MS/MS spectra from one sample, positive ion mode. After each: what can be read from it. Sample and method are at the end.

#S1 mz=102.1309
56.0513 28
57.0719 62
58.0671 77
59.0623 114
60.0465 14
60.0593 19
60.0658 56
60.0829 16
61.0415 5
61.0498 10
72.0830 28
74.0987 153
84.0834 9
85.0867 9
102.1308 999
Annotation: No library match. No formula scored well. Neutral losses: C2H4 to 74.0987, C3H6 to 60.0829, C2H7N to 57.0719. Retention time: 9.6 min.

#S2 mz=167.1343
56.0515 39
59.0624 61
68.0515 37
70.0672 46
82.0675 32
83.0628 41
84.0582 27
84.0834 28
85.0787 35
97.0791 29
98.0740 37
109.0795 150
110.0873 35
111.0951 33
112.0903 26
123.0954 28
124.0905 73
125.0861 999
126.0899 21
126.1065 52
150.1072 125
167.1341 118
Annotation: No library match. No formula scored well. Neutral losses: NH3 to 150.1072, C3H6 to 125.0861. Retention time: 9.8 min.

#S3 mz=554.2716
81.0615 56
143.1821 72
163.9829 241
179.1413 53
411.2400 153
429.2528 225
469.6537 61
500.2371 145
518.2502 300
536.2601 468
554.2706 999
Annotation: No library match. Tentative formulas, best first: C29H41NNaO8+, score 0.53; C26H40N3O10+, score 0.14. Top candidate: [M+Na]+ of C29H41NO8. Under C29H41NNaO8+: fragment formulas: 536.2601 C29H39NNaO7+, 179.1413 C10H20NaO+, 163.9829 C3H2NO7+. Neutral losses: H2O to 536.2601, 2 H2O to 518.2502, 3 H2O to 500.2371. Retention time: 5.5 min.

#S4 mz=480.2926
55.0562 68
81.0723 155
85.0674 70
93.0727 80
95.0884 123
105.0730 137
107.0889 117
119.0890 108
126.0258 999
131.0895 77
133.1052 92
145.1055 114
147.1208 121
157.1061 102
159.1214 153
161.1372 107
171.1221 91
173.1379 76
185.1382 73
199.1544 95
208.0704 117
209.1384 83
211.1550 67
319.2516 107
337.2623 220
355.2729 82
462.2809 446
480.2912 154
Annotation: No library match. Tentative formulas, best first: C25H42N3O4S+, score 0.10. Neutral losses: H2O to 462.2809. Retention time: 5.5 min.

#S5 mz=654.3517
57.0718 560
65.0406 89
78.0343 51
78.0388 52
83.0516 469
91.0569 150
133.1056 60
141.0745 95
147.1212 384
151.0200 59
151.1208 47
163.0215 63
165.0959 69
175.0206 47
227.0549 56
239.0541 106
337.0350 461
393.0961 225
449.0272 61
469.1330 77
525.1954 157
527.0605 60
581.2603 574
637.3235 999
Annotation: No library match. No formula scored well. Neutral losses: NH3 to 637.3235. Low-mass fragments fit 78.0343 C5H4N+. Retention time: 8.7 min.

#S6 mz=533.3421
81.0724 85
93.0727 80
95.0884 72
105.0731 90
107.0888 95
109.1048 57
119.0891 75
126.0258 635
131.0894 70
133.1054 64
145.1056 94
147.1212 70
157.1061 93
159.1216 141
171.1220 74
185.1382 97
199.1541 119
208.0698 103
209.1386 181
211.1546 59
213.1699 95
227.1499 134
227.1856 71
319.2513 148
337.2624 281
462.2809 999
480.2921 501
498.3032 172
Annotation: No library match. Tentative formulas, best first: C25H49N4O6S+, score 0.12. Neutral losses: H2O + NH3 to 498.3032. Retention time: 5.8 min.

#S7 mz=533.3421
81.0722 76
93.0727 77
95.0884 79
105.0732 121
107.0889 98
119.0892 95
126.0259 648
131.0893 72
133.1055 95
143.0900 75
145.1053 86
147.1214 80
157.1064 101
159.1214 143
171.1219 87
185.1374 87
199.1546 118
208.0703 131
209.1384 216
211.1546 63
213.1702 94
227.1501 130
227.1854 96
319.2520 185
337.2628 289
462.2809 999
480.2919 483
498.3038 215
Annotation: Best ion formula, uncertain: C29H50NaO7+. This ion alone may not settle the call. Some main peaks are unassigned, so the spectrum may be mixed. Retention time: 6.2 min.

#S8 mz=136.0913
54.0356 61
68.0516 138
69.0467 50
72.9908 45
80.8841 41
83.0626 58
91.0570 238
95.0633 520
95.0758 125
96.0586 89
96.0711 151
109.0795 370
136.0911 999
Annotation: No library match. No formula scored well. Neutral losses: HCN to 109.0795. Retention time: 8.6 min.

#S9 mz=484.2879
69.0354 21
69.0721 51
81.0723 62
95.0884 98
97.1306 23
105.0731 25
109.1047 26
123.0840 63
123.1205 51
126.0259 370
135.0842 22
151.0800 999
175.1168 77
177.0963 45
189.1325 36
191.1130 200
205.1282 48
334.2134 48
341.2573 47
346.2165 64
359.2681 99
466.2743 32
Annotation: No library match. Tentative formulas, best first: C22H47NO6PS+, score 0.16. Retention time: 7.0 min.

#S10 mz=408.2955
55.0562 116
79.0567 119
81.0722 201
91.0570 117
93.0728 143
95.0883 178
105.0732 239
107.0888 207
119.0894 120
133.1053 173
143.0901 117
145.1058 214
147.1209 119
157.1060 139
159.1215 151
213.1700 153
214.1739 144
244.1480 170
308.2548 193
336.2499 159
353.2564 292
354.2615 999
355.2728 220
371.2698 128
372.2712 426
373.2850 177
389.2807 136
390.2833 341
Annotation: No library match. No formula scored well. Neutral losses: H2O to 390.2833, 3 H2O to 354.2615. Retention time: 5.9 min.

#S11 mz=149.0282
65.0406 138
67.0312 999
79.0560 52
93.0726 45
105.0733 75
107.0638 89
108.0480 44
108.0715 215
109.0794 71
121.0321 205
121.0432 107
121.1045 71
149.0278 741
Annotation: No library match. No formula scored well. Neutral losses: CO to 121.0321. Retention time: 7.9 min.

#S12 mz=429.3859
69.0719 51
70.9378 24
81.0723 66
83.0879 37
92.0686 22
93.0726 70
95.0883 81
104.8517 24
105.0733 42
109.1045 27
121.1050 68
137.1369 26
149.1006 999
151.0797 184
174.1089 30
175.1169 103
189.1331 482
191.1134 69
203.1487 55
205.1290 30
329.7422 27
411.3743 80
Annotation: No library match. Tentative formulas, best first: C25H53N2OS+, score 0.48. Retention time: 7.3 min.

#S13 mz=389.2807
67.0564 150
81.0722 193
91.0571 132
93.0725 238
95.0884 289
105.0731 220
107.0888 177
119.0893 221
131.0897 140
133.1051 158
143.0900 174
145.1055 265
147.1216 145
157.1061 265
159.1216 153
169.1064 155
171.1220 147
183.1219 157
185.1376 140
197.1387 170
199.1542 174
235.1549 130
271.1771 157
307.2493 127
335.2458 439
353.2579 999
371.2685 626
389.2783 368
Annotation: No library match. No formula scored well. Neutral losses: H2O to 371.2685, 2 H2O to 353.2579. Retention time: 5.9 min.

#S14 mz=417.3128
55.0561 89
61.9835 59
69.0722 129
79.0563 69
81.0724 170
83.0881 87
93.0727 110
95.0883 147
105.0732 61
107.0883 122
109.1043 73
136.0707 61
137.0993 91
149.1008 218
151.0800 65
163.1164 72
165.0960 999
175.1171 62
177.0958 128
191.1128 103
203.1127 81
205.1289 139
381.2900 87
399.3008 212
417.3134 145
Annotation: Best ion formula, uncertain: C25H41N2O3+. This ion alone may not settle the call. Some main peaks are unassigned, so the spectrum may be mixed. Retention time: 7.9 min.

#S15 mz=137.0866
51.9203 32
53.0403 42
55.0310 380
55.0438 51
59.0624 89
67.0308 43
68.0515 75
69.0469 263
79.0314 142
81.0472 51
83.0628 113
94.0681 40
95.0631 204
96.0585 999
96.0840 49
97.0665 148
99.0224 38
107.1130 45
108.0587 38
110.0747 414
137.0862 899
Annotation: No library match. No formula scored well. Neutral losses: HCN to 110.0747. Low-mass fragments fit 97.0665 C6H9O+. Retention time: 9.1 min.

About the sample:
Sample origin: Mus musculus
MS platform: Q Exactive
Data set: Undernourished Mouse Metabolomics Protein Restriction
